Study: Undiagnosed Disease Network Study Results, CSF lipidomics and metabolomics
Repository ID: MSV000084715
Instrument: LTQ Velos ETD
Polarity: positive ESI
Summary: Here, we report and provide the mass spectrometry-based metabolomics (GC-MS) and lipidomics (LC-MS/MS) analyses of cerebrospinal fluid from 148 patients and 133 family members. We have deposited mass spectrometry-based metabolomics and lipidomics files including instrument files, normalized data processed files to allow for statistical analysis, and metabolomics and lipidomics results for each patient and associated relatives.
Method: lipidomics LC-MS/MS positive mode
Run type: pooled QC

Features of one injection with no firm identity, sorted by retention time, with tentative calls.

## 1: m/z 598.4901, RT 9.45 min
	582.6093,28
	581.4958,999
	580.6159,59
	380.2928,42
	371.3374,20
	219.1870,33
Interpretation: Composition C31H68NO9+; not identified further. A better scan would help confirm this. Some main peaks are unassigned, so the spectrum may be mixed.

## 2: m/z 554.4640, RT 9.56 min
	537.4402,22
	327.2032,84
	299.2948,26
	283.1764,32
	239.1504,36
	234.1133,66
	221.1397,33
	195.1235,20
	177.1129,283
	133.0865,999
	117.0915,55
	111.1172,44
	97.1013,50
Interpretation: Tentatively CCCCCCCCCCCCCCCOCCOCCOCCOCCOCCOCCOCCO or a related isomer (C29H60O8, [M+NH4]+). Likely class: Organooxygen compounds. Estimated probability 0.52.
Peak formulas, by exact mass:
  97.1013 C7H13+
  111.1172 C8H15+
  117.0915 C6H13O2+
  327.2032 C14H31O8+
Candidates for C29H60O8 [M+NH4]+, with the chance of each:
  CCCCCCCCCCCCCCCOCCOCCOCCOCCOCCOCCOCCO: 52%
  none of these: 48%

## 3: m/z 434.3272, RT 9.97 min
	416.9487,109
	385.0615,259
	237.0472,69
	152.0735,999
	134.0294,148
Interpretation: Tentative composition C26H44NO4+. Some main peaks are unassigned, so the spectrum may be mixed.

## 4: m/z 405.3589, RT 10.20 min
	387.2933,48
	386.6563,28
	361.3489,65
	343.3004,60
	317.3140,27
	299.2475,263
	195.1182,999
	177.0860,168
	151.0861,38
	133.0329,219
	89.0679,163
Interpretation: Composition C23H49O5+; not identified further. A better scan would help confirm this.

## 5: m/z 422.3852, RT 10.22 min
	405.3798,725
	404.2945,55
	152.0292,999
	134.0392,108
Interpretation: Tentative composition C23H52NO5+. This ion alone may not settle the call. Some main peaks are unassigned, so the spectrum may be mixed.

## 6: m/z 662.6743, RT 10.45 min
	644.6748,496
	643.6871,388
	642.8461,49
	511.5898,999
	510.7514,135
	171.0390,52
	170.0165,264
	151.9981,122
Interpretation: Reads as inorganic or metal-containing ion. Estimated probability 0.65.

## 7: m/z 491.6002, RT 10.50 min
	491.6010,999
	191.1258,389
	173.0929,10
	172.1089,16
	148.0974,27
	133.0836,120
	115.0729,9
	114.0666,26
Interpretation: By mass alone: 148.0974 C6H14NO3+, 114.0666 C4H8N3O+.

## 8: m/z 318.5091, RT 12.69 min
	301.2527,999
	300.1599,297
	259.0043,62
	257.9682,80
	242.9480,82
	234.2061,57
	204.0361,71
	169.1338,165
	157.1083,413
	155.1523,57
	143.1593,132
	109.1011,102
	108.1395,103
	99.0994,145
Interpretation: By mass alone: 109.1011 C8H13+.

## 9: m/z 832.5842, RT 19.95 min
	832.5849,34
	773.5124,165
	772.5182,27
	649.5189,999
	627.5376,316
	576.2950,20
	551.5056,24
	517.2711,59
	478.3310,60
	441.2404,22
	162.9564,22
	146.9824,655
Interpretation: Composition C46H84NNaO8P+; not identified further. Estimated probability 0.91.
Peak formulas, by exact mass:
  146.9824 C2H5NaO4P+
  517.2711 C27H43NaO6P+
  627.5376 C41H71O4+
  773.5124 C43H75NaO8P+
  832.5849 C46H84NNaO8P+ precursor

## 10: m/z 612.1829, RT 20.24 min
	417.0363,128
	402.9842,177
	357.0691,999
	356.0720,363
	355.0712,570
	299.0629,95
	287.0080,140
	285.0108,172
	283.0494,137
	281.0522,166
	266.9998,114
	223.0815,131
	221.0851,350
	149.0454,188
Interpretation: By mass alone: 149.0454 C5H9O5+.

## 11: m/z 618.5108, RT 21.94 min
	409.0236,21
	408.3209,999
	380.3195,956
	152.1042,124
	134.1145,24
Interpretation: Tentative composition C38H68NO5+. A better scan would help confirm this.

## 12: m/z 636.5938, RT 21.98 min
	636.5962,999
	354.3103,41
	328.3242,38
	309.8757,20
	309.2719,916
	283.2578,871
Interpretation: Tentative composition C40H78NO4+. A better scan would help confirm this. Some main peaks are unassigned, so the spectrum may be mixed.

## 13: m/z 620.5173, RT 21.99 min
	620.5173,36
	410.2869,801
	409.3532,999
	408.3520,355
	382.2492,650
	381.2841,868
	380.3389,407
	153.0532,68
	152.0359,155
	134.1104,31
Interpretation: Tentative composition C38H68NO5+. The selected precursor is its M+2 isotope peak.

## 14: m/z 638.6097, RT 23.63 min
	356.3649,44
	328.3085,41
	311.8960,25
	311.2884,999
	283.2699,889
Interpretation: Tentative composition C40H80NO4+. A better scan would help confirm this. Some main peaks are unassigned, so the spectrum may be mixed.

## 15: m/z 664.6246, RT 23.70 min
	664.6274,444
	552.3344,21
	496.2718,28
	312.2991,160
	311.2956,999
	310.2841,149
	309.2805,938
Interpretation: Likely formula C42H82NO4 ([M]+, ion C42H82NO4+). A better scan would help confirm this. Estimated probability 0.90.
Peak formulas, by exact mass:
  309.2805 C20H37O2+
  311.2956 C20H39O2+
  664.6274 C42H82NO4+ precursor
Candidates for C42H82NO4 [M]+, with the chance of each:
  CCCCCCCCC=CCCCCCCCC(=O)OCC[N+](C)(C)CCOC(=O)CCCCCCCCCCCCCCCCC (in silico): 19%
  none of these: 81%

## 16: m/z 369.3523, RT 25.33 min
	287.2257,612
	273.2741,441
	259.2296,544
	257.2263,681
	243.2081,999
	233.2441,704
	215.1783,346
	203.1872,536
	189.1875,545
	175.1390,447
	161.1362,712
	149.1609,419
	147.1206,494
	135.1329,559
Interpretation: Composition C27H45+; not identified further. A better scan would help confirm this. Some main peaks are unassigned, so the spectrum may be mixed.

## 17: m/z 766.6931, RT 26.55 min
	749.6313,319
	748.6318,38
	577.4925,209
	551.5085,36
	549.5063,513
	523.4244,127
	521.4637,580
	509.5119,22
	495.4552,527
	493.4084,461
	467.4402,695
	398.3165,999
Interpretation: Tentative composition C47H92NO6+.
